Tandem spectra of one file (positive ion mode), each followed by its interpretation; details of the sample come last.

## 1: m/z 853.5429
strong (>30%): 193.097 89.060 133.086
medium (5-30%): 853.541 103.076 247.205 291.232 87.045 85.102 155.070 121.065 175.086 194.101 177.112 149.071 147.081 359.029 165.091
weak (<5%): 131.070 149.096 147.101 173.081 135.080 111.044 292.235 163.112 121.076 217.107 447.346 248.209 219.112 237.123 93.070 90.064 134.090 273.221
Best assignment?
Fragments with one fitting formula: 89.060 C4H9O2+, 87.045 C4H7O2+, 85.102 C6H13+. Commonly read as 89.060 (polyethylene glycol unit), though other structures fit. Elutes at 413 s.

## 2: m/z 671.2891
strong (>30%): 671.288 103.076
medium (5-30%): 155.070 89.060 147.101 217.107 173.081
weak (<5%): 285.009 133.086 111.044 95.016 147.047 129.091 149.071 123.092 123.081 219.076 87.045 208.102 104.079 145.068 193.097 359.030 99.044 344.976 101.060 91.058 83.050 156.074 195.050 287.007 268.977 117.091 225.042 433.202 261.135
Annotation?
Fragments with one fitting formula: 89.060 C4H9O2+, 87.045 C4H7O2+. Commonly read as 89.060 (polyethylene glycol unit), though other structures fit. Elutes at 414 s.

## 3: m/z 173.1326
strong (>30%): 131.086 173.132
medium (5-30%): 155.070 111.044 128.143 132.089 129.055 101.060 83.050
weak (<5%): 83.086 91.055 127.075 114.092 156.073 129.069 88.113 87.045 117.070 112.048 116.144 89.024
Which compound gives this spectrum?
Tentative composition C13H17+. Elutes at 417 s.
Peak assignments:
  131.086: C10H11+ loss of C3H6
  173.132: C13H17+ precursor

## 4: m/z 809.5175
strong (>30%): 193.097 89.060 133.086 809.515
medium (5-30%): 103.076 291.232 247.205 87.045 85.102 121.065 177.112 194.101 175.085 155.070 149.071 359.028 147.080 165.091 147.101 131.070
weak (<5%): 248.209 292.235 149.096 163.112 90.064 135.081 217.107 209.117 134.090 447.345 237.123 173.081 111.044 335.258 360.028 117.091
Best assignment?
Fragments with one fitting formula: 89.060 C4H9O2+, 87.045 C4H7O2+, 85.102 C6H13+. Commonly read as 89.060 (polyethylene glycol unit), though other structures fit. Elutes at 418 s.

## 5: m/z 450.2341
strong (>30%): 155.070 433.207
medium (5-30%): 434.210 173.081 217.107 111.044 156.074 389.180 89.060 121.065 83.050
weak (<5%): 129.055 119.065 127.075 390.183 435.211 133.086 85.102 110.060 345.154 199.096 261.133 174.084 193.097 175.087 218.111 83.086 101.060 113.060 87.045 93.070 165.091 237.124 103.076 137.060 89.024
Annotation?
[M+NH4]+ of C20H32O10, probably 1,4,7,14,17,20-hexaoxacyclohexacosane-8,13,21,26-tetrone, O=C1CCCCC(=O)OCCOCCOC(=O)CCCCC(=O)OCCOCCO1. Likely class: Carboxylic acids and derivatives. Elutes at 419 s.
Peak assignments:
  83.050: C5H7O+
  89.060: C4H9O2+
  111.044: C6H7O2+
  121.065: C8H9O+
  129.055: C6H9O3+
  217.107: C10H17O5+
  389.180: C18H29O9+ loss of C2H7NO
  433.207: C20H33O10+ loss of NH3
Ranked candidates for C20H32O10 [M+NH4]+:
  1,4,7,14,17,20-hexaoxacyclohexacosane-8,13,21,26-tetrone, O=C1CCCCC(=O)OCCOCCOC(=O)CCCCC(=O)OCCOCCO1 0.74
  none of these 0.26

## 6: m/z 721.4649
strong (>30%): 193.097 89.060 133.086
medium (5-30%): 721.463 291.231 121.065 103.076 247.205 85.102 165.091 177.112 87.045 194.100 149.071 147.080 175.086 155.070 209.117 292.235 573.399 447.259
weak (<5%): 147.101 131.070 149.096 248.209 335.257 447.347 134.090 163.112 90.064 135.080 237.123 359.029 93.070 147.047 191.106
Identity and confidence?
Fragments with one fitting formula: 89.060 C4H9O2+, 87.045 C4H7O2+, 85.102 C6H13+. Commonly read as 89.060 (polyethylene glycol unit), though other structures fit. Elutes at 420 s.

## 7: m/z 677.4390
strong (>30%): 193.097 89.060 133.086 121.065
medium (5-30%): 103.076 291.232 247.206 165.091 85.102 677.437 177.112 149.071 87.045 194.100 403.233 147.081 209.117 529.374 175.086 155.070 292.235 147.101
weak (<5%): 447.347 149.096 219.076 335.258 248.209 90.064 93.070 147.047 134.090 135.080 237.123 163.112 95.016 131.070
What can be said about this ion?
Fragments with one fitting formula: 89.060 C4H9O2+, 87.045 C4H7O2+, 85.102 C6H13+. Commonly read as 89.060 (polyethylene glycol unit), though other structures fit. Elutes at 423 s.

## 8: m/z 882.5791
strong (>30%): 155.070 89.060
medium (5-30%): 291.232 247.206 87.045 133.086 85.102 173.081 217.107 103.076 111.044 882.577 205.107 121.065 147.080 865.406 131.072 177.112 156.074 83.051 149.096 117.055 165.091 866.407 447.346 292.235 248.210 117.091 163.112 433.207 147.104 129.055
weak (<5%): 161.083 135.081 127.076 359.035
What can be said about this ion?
Likely formula C44H80O16 ([M+NH4]+, ion C44H84NO16+). Elutes at 423 s.
Peak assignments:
  83.051: C5H7O+
  85.102: C6H13+
  87.045: C4H7O2+
  89.060: C4H9O2+
  103.076: C5H11O2+
  111.044: C6H7O2+
  117.055: C5H9O3+
  117.091: C6H13O2+
  121.065: C8H9O+
  127.076: C7H11O2+
  129.055: C6H9O3+
  131.072: C6H11O3+
  135.081: C9H11O+
  147.080: C10H11O+
  147.104: C7H15O3+
  149.096: C10H13O+
  163.112: C11H15O+
  165.091: C10H13O2+
  177.112: C8H17O4+
  205.107: C9H17O5+
  217.107: C10H17O5+
  247.206: C17H27O+
  291.232: C19H31O2+
  433.207: C20H33O10+
  447.346: C28H47O4+
  882.577: C44H84NO16+ precursor
Ranked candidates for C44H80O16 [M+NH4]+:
  CCCCCCCCCc1ccc(OCCOCCOCCOCCOCCOCCOCCOCCOCCOCCOCCOCCOCCOCCC(=O)O)cc1 (in silico) 0.17
  none of these 0.83

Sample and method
Species: Homo sapiens
MS platform: Q Exactive
Study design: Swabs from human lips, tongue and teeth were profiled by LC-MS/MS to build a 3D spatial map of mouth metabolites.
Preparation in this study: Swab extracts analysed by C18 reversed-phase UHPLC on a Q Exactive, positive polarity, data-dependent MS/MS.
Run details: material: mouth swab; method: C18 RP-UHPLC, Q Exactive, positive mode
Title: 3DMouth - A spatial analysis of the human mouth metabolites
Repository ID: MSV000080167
